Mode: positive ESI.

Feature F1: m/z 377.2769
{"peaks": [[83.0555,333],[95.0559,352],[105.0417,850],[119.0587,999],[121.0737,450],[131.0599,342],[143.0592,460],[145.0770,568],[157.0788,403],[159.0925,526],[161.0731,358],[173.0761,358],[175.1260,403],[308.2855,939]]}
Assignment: Fragments with one fitting formula: 131.0599 C8H7N2+. Observed at 6.2 min.

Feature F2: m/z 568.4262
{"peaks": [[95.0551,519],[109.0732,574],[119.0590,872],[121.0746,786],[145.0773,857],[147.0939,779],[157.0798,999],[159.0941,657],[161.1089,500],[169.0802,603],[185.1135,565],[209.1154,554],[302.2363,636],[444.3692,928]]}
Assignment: Not annotated. Observed at 7.9 min.

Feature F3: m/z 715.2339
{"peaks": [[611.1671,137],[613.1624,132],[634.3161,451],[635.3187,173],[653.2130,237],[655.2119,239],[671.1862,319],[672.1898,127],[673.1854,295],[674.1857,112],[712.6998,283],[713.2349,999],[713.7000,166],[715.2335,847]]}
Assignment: Neutral losses: C3H6 to 673.1854, C2H4O2 to 655.2119. Observed at 6.9 min.

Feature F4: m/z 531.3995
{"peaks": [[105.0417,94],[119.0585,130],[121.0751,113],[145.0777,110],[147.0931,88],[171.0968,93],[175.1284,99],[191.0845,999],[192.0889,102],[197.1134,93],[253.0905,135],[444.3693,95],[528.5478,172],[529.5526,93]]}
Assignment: No confident match or formula. Observed at 7.0 min.

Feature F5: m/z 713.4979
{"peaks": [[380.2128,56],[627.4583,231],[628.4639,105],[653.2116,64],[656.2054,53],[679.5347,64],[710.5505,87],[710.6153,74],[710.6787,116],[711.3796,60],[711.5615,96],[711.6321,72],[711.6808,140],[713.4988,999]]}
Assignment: Unassigned. Observed at 7.7 min.

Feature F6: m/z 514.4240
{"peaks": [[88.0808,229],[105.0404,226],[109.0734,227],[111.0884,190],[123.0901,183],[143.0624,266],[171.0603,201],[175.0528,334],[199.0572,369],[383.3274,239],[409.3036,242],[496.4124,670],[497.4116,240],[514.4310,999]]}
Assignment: Neutral losses: H2O to 496.4124. Observed at 7.0 min.

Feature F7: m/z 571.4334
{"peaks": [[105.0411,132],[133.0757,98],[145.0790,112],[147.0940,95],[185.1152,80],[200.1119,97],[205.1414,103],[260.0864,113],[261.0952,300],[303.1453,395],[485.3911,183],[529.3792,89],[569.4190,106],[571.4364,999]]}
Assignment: Fragments with one fitting formula: 133.0757 C8H9N2+. Observed at 6.9 min.

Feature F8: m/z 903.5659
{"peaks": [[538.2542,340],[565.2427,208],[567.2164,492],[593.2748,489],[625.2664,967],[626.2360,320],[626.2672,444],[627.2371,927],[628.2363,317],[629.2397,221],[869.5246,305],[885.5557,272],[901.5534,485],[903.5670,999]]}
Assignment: Neutral losses: H2O to 885.5557. Tentative composition C55H75N4O7+. The call may need more than this one scan. Observed at 7.6 min.

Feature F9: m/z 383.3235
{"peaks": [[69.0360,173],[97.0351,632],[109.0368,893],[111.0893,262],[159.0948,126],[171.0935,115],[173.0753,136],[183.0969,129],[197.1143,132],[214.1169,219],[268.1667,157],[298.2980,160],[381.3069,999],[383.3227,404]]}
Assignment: No confident match or formula. Observed at 6.7 min.

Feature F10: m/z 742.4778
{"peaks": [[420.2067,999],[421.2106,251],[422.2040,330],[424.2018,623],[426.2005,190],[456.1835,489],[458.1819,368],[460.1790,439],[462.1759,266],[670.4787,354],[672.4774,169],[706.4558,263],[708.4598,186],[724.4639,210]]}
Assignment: Neutral losses: H2O to 724.4639, 2 H2O to 706.4558. Observed at 8.0 min.

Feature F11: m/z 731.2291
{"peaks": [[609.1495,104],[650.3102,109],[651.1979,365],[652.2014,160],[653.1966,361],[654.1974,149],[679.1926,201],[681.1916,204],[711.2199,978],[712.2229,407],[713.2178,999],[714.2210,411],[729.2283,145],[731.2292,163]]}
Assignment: Neutral losses: H2O to 713.2178, HF to 711.2199. Observed at 6.8 min.

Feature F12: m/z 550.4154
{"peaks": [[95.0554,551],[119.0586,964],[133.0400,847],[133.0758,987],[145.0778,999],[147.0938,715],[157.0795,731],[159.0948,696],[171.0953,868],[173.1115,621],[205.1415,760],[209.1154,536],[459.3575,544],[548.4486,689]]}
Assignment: Fragments with one fitting formula: 133.0758 C8H9N2+. Observed at 7.7 min.

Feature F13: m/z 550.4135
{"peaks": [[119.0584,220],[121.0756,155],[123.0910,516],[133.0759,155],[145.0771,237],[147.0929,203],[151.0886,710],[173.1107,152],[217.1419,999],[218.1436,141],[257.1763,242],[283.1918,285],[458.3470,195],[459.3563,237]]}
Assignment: Fragments with one fitting formula: 133.0759 C8H9N2+, 121.0756 C7H9N2+. Observed at 9.0 min.

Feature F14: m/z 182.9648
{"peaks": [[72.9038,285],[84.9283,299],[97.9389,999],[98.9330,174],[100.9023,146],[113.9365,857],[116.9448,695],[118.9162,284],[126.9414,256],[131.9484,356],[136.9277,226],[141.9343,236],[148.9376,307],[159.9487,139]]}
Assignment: Reads as inorganic or metal-containing ion. Observed at 10.0 min.

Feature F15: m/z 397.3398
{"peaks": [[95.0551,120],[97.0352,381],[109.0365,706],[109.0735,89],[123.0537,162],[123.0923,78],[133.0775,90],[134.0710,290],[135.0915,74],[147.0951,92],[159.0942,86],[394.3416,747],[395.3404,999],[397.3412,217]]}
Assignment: Fragments with one fitting formula: 135.0915 C8H11N2+, 134.0710 C7H8N3+, 123.0923 C7H11N2+. Observed at 6.9 min.

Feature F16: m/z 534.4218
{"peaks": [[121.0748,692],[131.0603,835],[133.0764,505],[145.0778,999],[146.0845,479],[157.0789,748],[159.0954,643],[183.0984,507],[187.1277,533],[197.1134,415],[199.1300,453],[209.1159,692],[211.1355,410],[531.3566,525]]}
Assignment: Fragments with one fitting formula: 133.0764 C8H9N2+, 131.0603 C8H7N2+. Observed at 8.6 min.

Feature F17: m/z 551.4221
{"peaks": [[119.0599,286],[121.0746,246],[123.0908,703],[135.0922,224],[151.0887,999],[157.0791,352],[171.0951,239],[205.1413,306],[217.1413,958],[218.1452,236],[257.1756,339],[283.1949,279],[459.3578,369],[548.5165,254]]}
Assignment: Fragments with one fitting formula: 135.0922 C8H11N2+, 119.0599 C7H7N2+. Observed at 9.1 min.

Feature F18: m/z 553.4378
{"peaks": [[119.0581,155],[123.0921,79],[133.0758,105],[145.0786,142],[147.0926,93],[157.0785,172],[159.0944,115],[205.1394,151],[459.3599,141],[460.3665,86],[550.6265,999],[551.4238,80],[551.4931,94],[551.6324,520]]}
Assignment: Fragments with one fitting formula: 133.0758 C8H9N2+, 123.0921 C7H11N2+. Observed at 9.2 min.

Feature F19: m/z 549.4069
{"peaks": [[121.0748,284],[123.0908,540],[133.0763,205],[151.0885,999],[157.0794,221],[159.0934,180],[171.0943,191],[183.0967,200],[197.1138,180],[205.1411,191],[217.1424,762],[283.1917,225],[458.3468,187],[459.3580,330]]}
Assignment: Fragments with one fitting formula: 133.0763 C8H9N2+. Observed at 9.1 min.

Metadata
Organism: Moorena bouillonii
Acquired on: impact HD
Shrimp association: shrimp
Setting: Guam
Material: cyanobacterial biomass
Latitude and longitude as deposited: 13.44 N, 144.63 E
Extract: dichloromethane-methanol (2:1)
Title: Moorena bouillonii extracts
Accession: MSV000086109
